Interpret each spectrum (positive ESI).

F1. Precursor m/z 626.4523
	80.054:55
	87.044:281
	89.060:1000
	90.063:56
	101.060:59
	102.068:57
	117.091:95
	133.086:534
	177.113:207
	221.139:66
Small ions: 117.091 C6H13O2+, 101.060 C5H9O2+, 89.060 C4H9O2+, 87.044 C4H7O2+. Often a marker: 89.060 (polyethylene glycol unit); isomers are possible. No formula scored well. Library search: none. Elutes at 12.4 min.

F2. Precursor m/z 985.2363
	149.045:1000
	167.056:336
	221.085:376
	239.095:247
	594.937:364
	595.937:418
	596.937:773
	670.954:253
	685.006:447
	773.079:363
Small ions: 149.045 C5H9O5+. No formula scored well. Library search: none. Elutes at 12.4 min.

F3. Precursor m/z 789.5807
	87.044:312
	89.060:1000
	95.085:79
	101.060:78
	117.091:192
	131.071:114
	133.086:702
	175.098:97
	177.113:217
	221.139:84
Small ions: 131.071 C6H11O3+, 101.060 C5H9O2+, 95.085 C7H11+, 89.060 C4H9O2+, 87.044 C4H7O2+. Often a marker: 89.060 (polyethylene glycol unit); isomers are possible. No formula scored well. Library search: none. Elutes at 12.7 min.

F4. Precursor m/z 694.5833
	85.101:926 "C6H13+"
	89.060:1000
	97.101:287 "C7H13+"
	111.117:198 "C8H15+"
	117.055:319 "C5H9O3+"
	117.091:402 "C6H13O2+"
	133.086:581
	311.332:237 "C21H43O+"
	327.203:283 "C17H29NO5+•"
	369.375:441
Tentative composition C38H80NO9+. (p = 0.55). Elutes at 12.7 min.

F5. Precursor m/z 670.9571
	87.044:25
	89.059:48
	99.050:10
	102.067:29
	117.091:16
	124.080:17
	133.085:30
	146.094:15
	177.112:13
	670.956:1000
Small ions: 89.059 C4H9O2+, 87.044 C4H7O2+. Often a marker: 89.059 (polyethylene glycol unit); isomers are possible. No formula scored well. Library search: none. Elutes at 12.9 min.

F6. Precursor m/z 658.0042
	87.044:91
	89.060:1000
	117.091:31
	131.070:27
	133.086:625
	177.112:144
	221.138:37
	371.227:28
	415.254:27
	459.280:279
Small ions: 89.060 C4H9O2+, 87.044 C4H7O2+. Often a marker: 89.060 (polyethylene glycol unit); isomers are possible. No formula scored well. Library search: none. Elutes at 12.9 min.

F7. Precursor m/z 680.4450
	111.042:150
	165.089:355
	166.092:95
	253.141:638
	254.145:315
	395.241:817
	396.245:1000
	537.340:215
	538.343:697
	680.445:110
No formula scored well. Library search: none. Elutes at 12.9 min.

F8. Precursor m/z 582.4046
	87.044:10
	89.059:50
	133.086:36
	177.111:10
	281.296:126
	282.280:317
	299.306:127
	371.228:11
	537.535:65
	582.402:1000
Small ions: 89.059 C4H9O2+. Often a marker: 89.059 (polyethylene glycol unit); isomers are possible. No formula scored well. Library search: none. Elutes at 13.1 min.

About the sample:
Species: Escherichia coli
Instrument: Orbitrap ID-X
Study design: Lasso peptide biosynthetic gene clusters were expressed in heterologous hosts (Burkholderia, Escherichia coli, Streptomyces coelicolor). Cultures were grown in different media and extracted with several methods, with empty-vector strains as controls.
Extract: XAD resin
Method: Orbitrap ID-X LC-MS/MS
Data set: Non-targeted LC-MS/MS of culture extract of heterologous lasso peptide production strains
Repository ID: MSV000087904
